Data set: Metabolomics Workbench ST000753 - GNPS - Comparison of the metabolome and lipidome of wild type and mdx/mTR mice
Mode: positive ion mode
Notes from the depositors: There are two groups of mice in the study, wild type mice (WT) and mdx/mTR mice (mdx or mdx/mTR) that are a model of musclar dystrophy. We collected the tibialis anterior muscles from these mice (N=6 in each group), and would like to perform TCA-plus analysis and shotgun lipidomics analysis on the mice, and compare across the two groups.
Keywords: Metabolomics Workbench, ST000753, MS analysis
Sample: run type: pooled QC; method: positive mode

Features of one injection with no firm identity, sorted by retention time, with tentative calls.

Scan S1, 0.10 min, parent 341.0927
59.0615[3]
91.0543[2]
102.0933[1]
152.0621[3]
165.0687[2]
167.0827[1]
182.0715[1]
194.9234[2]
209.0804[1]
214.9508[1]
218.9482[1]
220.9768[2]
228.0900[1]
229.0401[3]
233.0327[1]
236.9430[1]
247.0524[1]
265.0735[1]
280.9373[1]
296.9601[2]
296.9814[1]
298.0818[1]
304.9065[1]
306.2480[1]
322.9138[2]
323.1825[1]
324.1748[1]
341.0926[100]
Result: C19H18O4P+; most likely C19H17O4P as [M+H]+. No structure assigned.

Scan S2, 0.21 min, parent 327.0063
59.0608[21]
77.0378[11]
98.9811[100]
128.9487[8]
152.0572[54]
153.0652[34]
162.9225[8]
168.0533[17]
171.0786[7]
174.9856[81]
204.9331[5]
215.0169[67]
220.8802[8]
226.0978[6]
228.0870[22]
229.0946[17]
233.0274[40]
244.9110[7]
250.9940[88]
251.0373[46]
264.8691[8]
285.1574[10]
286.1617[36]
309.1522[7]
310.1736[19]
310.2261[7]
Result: Fragments with one fitting formula: 77.0378 C6H5+, 59.0608 C2H7N2+.

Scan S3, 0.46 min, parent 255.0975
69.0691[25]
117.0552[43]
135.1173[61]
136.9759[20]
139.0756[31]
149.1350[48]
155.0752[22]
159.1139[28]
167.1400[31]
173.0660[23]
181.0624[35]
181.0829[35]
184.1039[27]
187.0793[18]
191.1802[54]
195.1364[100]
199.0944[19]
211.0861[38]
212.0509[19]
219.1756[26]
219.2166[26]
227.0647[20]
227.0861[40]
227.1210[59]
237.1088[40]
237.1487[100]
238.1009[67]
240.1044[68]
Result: Fragments with one fitting formula: 117.0552 C5H9O3+, 69.0691 C5H9+.

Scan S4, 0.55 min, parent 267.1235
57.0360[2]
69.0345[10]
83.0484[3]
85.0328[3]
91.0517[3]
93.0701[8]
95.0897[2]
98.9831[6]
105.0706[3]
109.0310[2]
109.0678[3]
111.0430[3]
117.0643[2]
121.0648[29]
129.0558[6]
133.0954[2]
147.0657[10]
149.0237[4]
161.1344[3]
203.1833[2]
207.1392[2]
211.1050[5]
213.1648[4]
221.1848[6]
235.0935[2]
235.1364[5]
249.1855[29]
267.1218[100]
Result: Neutral losses: C6H10O4 to 121.0648. Fragments with one fitting formula: 105.0706 C8H9+, 93.0701 C7H9+, 69.0345 C4H5O+.

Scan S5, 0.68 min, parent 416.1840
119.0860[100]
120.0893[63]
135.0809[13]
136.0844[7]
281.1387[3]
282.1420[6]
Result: Fragments with one fitting formula: 135.0809 C9H11O+, 119.0860 C9H11+. Candidate ion formulas, none certain: C18H30N3O6S+ 0.11.

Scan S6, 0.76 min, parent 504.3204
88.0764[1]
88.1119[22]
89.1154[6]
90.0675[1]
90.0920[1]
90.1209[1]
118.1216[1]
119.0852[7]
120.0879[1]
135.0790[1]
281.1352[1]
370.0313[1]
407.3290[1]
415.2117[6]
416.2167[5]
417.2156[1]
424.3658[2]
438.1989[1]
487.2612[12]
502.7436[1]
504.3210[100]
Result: Fragments with one fitting formula: 119.0852 C9H11+, 88.1119 C5H14N+.

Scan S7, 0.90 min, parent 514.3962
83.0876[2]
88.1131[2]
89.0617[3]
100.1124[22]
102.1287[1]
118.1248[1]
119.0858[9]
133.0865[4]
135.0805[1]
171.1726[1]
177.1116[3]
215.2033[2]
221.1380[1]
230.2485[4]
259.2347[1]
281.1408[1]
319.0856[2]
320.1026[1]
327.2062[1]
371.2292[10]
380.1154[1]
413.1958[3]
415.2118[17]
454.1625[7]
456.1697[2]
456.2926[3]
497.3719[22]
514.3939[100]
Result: Neutral losses: NH3 to 497.3719. Ion formula probably C25H56NO9+. A better scan would help confirm this.

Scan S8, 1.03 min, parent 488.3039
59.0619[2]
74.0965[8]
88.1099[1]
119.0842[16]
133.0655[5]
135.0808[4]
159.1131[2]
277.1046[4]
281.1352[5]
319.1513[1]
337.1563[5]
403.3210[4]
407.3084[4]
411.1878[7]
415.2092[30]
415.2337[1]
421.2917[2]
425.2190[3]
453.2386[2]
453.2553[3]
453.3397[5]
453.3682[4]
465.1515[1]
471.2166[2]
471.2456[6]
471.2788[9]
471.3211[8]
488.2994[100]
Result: Neutral losses: NH3 to 471.2788. Fragments with one fitting formula: 135.0808 C9H11O+, 74.0965 C4H12N+.
